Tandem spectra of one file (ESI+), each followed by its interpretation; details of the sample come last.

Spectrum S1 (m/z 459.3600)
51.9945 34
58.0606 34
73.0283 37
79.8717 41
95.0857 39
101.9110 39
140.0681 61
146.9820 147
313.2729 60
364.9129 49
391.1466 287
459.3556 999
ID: Fragments with one fitting formula: 95.0857 C7H11+, 73.0283 C3H5O2+. Elutes at 331 s.

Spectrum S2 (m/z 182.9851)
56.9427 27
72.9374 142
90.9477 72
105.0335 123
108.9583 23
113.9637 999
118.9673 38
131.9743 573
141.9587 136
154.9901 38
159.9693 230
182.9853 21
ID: Reads as inorganic or metal-containing ion. Elutes at 331 s.

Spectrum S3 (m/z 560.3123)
59.0610 22
73.0286 24
86.0965 197 C5H12N+
89.0598 138
95.0854 30
104.1070 999 C5H14NO+
133.0859 47
137.9835 24
184.0737 56
325.8805 28
501.2362 106
504.6025 25
527.9834 30
560.3076 46 C26H52KNO7P+ (precursor)
ID: Likely the lipid LPC 18:1 (C26H52NO7P, [M+K]+). Elutes at 333 s.

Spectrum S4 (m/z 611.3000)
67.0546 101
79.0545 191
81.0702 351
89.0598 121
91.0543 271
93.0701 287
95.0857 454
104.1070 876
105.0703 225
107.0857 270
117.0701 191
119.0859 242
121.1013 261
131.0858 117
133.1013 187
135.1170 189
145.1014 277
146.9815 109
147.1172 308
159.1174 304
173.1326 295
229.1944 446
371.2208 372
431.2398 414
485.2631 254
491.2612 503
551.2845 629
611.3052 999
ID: Fragments with one fitting formula: 173.1326 C13H17+, 159.1174 C12H15+, 147.1172 C11H15+, 145.1014 C11H13+, 135.1170 C10H15+, 133.1013 C10H13+, 131.0858 C10H11+, 121.1013 C9H13+, 119.0859 C9H11+, 117.0701 C9H9+, 107.0857 C8H11+, 105.0703 C8H9+, 104.1070 C5H14NO+, 95.0857 C7H11+, 93.0701 C7H9+, 91.0543 C7H7+, 89.0598 C4H9O2+, 81.0702 C6H9+, 79.0545 C6H7+, 67.0546 C5H7+. Elutes at 336 s.

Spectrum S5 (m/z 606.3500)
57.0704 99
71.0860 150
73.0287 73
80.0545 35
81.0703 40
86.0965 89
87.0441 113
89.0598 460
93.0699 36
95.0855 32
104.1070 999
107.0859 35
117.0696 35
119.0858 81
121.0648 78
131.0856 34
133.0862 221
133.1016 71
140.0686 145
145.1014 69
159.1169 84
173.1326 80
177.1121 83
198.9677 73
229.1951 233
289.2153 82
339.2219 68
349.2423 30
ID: Fragments with one fitting formula: 173.1326 C13H17+, 159.1169 C12H15+, 145.1014 C11H13+, 133.1016 C10H13+, 133.0862 C6H13O3+, 121.0648 C8H9O+, 119.0858 C9H11+, 104.1070 C5H14NO+, 89.0598 C4H9O2+, 87.0441 C4H7O2+, 86.0965 C5H12N+, 73.0287 C3H5O2+, 71.0860 C5H11+, 57.0704 C4H9+. Elutes at 338 s.

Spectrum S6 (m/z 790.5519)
87.0442 25
89.0598 195 C4H9O2+
133.0859 107 C6H13O3+
177.1122 23
227.2007 999 C14H27O2+
228.2040 53
ID: Likely CCCCCCCCCCCC(=O)OCCOCCOCCOCCOCCOCCOCCOCCOCCOCCOCCOCCOCCO or a close isomer (C38H76O15, [M+NH4]+). Likely class: Fatty Acyls. Elutes at 339 s.
Ranked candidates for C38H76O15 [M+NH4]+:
  CCCCCCCCCCCC(=O)OCCOCCOCCOCCOCCOCCOCCOCCOCCOCCOCCOCCOCCO: 0.73
  other: 0.27

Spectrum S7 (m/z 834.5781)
87.0442 33
89.0598 222 C4H9O2+
133.0860 121 C6H13O3+
177.1123 34
227.2008 999 C14H27O2+
228.2041 56
ID: Likely CCCCCCCCCCCC(=O)OCCOCCOCCOCCOCCOCCOCCOCCOCCOCCOCCOCCOCCOCCO or a close isomer (C40H80O16, [M+NH4]+). Likely class: Fatty Acyls. Elutes at 339 s.
Ranked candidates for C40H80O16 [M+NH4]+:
  CCCCCCCCCCCC(=O)OCCOCCOCCOCCOCCOCCOCCOCCOCCOCCOCCOCCOCCOCCO: 0.75
  other: 0.25

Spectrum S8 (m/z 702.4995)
89.0598 177 C4H9O2+
133.0859 102 C6H13O3+
177.1122 24
227.2008 999 C14H27O2+
228.2040 80
ID: Likely CCCCCCCCCCCC(=O)OCCOCCOCCOCCOCCOCCOCCOCCOCCOCCOCCO or a close isomer (C34H68O13, [M+NH4]+). Likely class: Fatty Acyls. Elutes at 340 s.
Ranked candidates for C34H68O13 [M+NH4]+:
  CCCCCCCCCCCC(=O)OCCOCCOCCOCCOCCOCCOCCOCCOCCOCCOCCO: 0.76
  other: 0.24

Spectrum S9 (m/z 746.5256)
89.0598 189 C4H9O2+
133.0859 106 C6H13O3+
177.1123 26
227.2007 999 C14H27O2+
228.2041 77
ID: Likely CCCCCCCCCCCC(=O)OCCOCCOCCOCCOCCOCCOCCOCCOCCOCCOCCOCCO or a close isomer (C36H72O14, [M+NH4]+). Likely class: Fatty Acyls. Elutes at 340 s.
Ranked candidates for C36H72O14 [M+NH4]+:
  CCCCCCCCCCCC(=O)OCCOCCOCCOCCOCCOCCOCCOCCOCCOCCOCCOCCO: 0.71
  other: 0.29

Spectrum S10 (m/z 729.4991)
57.0704 33
87.0441 42 C4H7O2+
89.0598 224 C4H9O2+
133.0860 112 C6H13O3+
177.1127 22
227.2007 999 C14H27O2+
228.2037 68
ID: Likely CCCCCCCCCCCC(=O)OCCOCCOCCOCCOCCOCCOCCOCCOCCOCCOCCOCCO or a close isomer (C36H72O14, [M+H]+). Likely class: Fatty Acyls. Elutes at 341 s.
Ranked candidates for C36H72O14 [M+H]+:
  CCCCCCCCCCCC(=O)OCCOCCOCCOCCOCCOCCOCCOCCOCCOCCOCCOCCO: 0.74
  other: 0.26

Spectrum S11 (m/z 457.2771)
89.0598 10 C4H9O2+
217.1053 6
275.1099 223 C10H20NaO7+
399.2716 49 C20H40NaO6+
457.2774 999 C22H42NaO8+ (precursor)
ID: Tentatively CCCCCCCCCCCC(=O)OCCOCCOCCOCCOCC(=O)O or a related isomer (C22H42O8, [M+Na]+). Likely class: Carboxylic acids and derivatives. Elutes at 345 s.
Ranked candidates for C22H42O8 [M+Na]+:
  CCCCCCCCCCCC(=O)OCCOCCOCCOCCOCC(=O)O: 0.70
  other: 0.30

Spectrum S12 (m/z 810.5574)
57.0703 124 C4H9+ (piece *CCCC)
71.0858 300 C5H11+ (piece *CCCCC)
73.0651 24
85.1013 223 C6H13+ (piece *CCCCCC)
86.0966 57
87.0442 269 C4H7O2+
89.0598 999 C4H9O2+ (piece *CCOCCO)
104.1071 71
121.0646 106 C8H9O+
131.0703 97 C6H11O3+
133.0859 610 C6H13O3+ (piece *CCOCCOCCO)
135.0806 27
146.9815 47
147.0802 81 C10H11O+
149.0967 22
163.1123 22
165.0908 45 C10H13O2+
175.0968 44 C8H15O4+
177.1128 147 C8H17O4+ (piece *CCOCCOCCOCCO)
184.0737 187 C9H12O4+•
247.2061 161 C17H27O+ (piece *CCOc1ccc(CCCCCCCCC)cc1)
291.2314 216 C19H31O2+ (piece *CCOCCOc1ccc(CCCCCCCCC)cc1)
447.3460 55
ID: [M+NH4]+ of C41H76O14, probably CCCCCCCCCc1ccc(OCCOCCOCCOCCOCCOCCOCCOCCOCCOCCOCCOCCOCCO)cc1. Elutes at 349 s.
Ranked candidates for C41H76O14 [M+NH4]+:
  CCCCCCCCCc1ccc(OCCOCCOCCOCCOCCOCCOCCOCCOCCOCCOCCOCCOCCO)cc1: 0.77
  other: 0.23

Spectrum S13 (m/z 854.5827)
57.0704 146 C4H9+
71.0858 267 C5H11+
73.0652 22
85.1012 209 C6H13+
87.0443 313 C4H7O2+
89.0598 999 C4H9O2+
104.1070 116
117.0909 32
121.0650 159 C8H9O+
131.0704 44 C6H11O3+
133.0860 612 C6H13O3+
135.0801 29
147.0806 88 C10H11O+
149.0959 41 C10H13O+
165.0914 44 C10H13O2+
175.0971 27
177.1122 153 C8H17O4+
184.0733 35
191.1064 28
210.0274 23
247.2055 139 C17H27O+
259.2355 24
271.9457 22
277.9120 22
291.2305 232
300.8964 25
447.3466 45 C28H47O4+
775.3517 27
ID: Tentatively CCCCCCCCCc1ccc(OCCOCCOCCOCCOCCOCCOCCOCCOCCOCCOCCOCCOCCOCCO)cc1 or a related isomer (C43H80O15, [M+NH4]+). Elutes at 349 s.
Ranked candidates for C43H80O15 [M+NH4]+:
  CCCCCCCCCc1ccc(OCCOCCOCCOCCOCCOCCOCCOCCOCCOCCOCCOCCOCCOCCO)cc1: 0.33
  CCC(C)CCC(CC)c1ccc(OCCOCCOCCOCCOCCOCCOCCOCCOCCOCCOCCOCCOCCOCCO)cc1: 0.06
  CCCCCCC(C)(C)c1ccc(OCCOCCOCCOCCOCCOCCOCCOCCOCCOCCOCCOCCOCCOCCO)cc1: 0.04
  other: 0.57

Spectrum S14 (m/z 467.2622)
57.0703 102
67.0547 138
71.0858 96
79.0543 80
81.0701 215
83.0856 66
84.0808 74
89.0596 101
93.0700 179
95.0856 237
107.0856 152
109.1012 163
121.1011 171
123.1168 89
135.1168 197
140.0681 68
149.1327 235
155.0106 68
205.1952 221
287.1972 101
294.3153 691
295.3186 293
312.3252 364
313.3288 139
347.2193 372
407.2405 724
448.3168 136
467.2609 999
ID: Neutral losses: C2H4O2 to 407.2405. Fragments with one fitting formula: 149.1327 C11H17+, 135.1168 C10H15+, 123.1168 C9H15+, 121.1011 C9H13+, 109.1012 C8H13+, 107.0856 C8H11+, 95.0856 C7H11+, 93.0700 C7H9+, 89.0596 C4H9O2+, 84.0808 C5H10N+, 83.0856 C6H11+, 81.0701 C6H9+, 79.0543 C6H7+, 71.0858 C5H11+, 67.0547 C5H7+, 57.0703 C4H9+. Elutes at 349 s.

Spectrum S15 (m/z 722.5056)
57.0704 122 C4H9+
71.0858 321 C5H11+
85.1013 173 C6H13+
87.0441 259 C4H7O2+
89.0598 999 C4H9O2+
107.0704 22
121.0646 101 C8H9O+
131.0707 70 C6H11O3+
133.0860 571 C6H13O3+
135.0806 38
147.0805 92 C10H11O+
149.0965 41 C10H13O+
163.1120 49 C11H15O+
165.0914 54 C10H13O2+
175.0969 35
177.1123 137 C8H17O4+
209.1183 32
247.2058 179 C17H27O+
291.2316 199 C19H31O2+
447.3467 44
ID: Tentatively CCCCCCCCCc1ccc(OCCOCCOCCOCCOCCOCCOCCOCCOCCOCCOCCO)cc1 or a related isomer (C37H68O12, [M+NH4]+). Likely class: Phenol ethers. Elutes at 350 s.
Ranked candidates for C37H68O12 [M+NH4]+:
  CCCCCCCCCc1ccc(OCCOCCOCCOCCOCCOCCOCCOCCOCCOCCOCCO)cc1: 0.37
  CCCCCCC(C)(C)c1ccc(OCCOCCOCCOCCOCCOCCOCCOCCOCCOCCOCCO)cc1: 0.11
  CCC(C)CCC(CC)c1ccc(OCCOCCOCCOCCOCCOCCOCCOCCOCCOCCOCCO)cc1: 0.06
  other: 0.46

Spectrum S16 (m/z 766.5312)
57.0704 109 C4H9+
71.0859 318 C5H11+
73.0652 31
85.1013 191 C6H13+
87.0442 302 C4H7O2+
89.0598 999 C4H9O2+
91.0545 21
104.1069 69
121.0647 170 C8H9O+
131.0708 65 C6H11O3+
133.0860 642 C6H13O3+
135.0808 32
147.0806 94 C10H11O+
149.0958 30
163.1124 26
165.0911 66 C10H13O2+
175.0964 25
177.1125 136 C8H17O4+
184.0743 21
247.2054 195 C17H27O+
273.2206 22
291.2311 181 C19H31O2+
335.2584 24
447.3476 57
ID: Tentatively CCCCCCCCCc1ccc(OCCOCCOCCOCCOCCOCCOCCOCCOCCOCCOCCOCCO)cc1 or a related isomer (C39H72O13, [M+NH4]+). Likely class: Phenol ethers. Elutes at 350 s.
Ranked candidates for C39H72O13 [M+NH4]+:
  CCCCCCCCCc1ccc(OCCOCCOCCOCCOCCOCCOCCOCCOCCOCCOCCOCCO)cc1: 0.34
  CCCCCCC(C)(C)c1ccc(OCCOCCOCCOCCOCCOCCOCCOCCOCCOCCOCCOCCO)cc1: 0.10
  CCC(C)CCC(CC)c1ccc(OCCOCCOCCOCCOCCOCCOCCOCCOCCOCCOCCOCCO)cc1: 0.06
  CCCCC(CCCC)c1ccc(OCCOCCOCCOCCOCCOCCOCCOCCOCCOCCOCCOCCO)cc1: 0.03
  other: 0.47

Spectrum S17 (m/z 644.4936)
57.0704 253 C4H9+
69.0701 24
71.0859 314 C5H11+
73.0651 96 C4H9O+
85.1013 212 C6H13+
87.0441 133 C4H7O2+
89.0598 999 C4H9O2+
104.1069 68
117.0913 68 C6H13O2+
133.0860 457 C6H13O3+
177.1122 159 C8H17O4+
213.2218 20
257.2477 43 C16H33O2+
471.2425 22
ID: Tentatively CCCCCCCCCCCCOCCOCCOCCOCCOCCOCCOCCOCCOCCOCCO or a related isomer (C32H66O11, [M+NH4]+). Likely class: Organooxygen compounds. Elutes at 350 s.
Ranked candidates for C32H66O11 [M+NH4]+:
  CCCCCCCCCCCCOCCOCCOCCOCCOCCOCCOCCOCCOCCOCCO: 0.53
  other: 0.47

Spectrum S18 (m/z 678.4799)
57.0704 153 C4H9+
71.0858 327 C5H11+
73.0649 21
85.1013 194 C6H13+
87.0441 233 C4H7O2+
89.0598 999 C4H9O2+
107.0705 20
121.0650 155 C8H9O+
131.0705 57 C6H11O3+
133.0860 637 C6H13O3+
135.0806 26
147.0803 111 C10H11O+
149.0966 72 C10H13O+
165.0912 62 C10H13O2+
175.0966 24
177.1123 171 C8H17O4+
209.1180 45 C12H17O3+
247.2053 196 C17H27O+
291.2318 224 C19H31O2+
317.2454 20
335.2578 54 C21H35O3+
447.3462 72
ID: Tentatively CCCCCCCCCc1ccc(OCCOCCOCCOCCOCCOCCOCCOCCOCCOCCO)cc1 or a related isomer (C35H64O11, [M+NH4]+). Elutes at 351 s.
Ranked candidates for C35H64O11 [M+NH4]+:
  CCCCCCCCCc1ccc(OCCOCCOCCOCCOCCOCCOCCOCCOCCOCCO)cc1: 0.17
  CCCCCCC(C)(C)c1ccc(OCCOCCOCCOCCOCCOCCOCCOCCOCCOCCO)cc1: 0.14
  CC(C)CC(C)CC(C)c1ccc(OCCOCCOCCOCCOCCOCCOCCOCCOCCOCCO)cc1: 0.06
  other: 0.63

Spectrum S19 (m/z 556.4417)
57.0704 232 C4H9+
71.0858 257 C5H11+
73.0653 73 C4H9O+
85.1012 211 C6H13+
87.0441 122 C4H7O2+
89.0598 999 C4H9O2+
99.1171 44 C7H15+
104.1068 25
107.0702 25
113.1326 22
117.0911 61 C6H13O2+
133.0859 490 C6H13O3+
177.1124 140 C8H17O4+
257.2471 21
539.4155 44 C28H59O9+
ID: Likely Octaethylene glycol monododecyl ether, CCCCCCCCCCCCOCCOCCOCCOCCOCCOCCOCCOCCO or a close isomer (C28H58O9, [M+NH4]+). Likely class: Organooxygen compounds. Elutes at 351 s.
Ranked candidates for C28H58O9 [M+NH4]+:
  Octaethylene glycol monododecyl ether, CCCCCCCCCCCCOCCOCCOCCOCCOCCOCCOCCOCCO: 0.74
  other: 0.26

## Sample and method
Species: Homo sapiens
Mass spectrometer: Q Exactive
Preparation in this study: DDA LC-MS/MS on Q Exactive; plasma (NIST SRM 1950) alone or spiked with PEG or swab extract.
Material: plasma (NIST SRM 1950)
Method: DDA, Q Exactive
Treatment: spiked with swab extract
Project: KendrickMassFilter EvaluationDataset PUBLIC
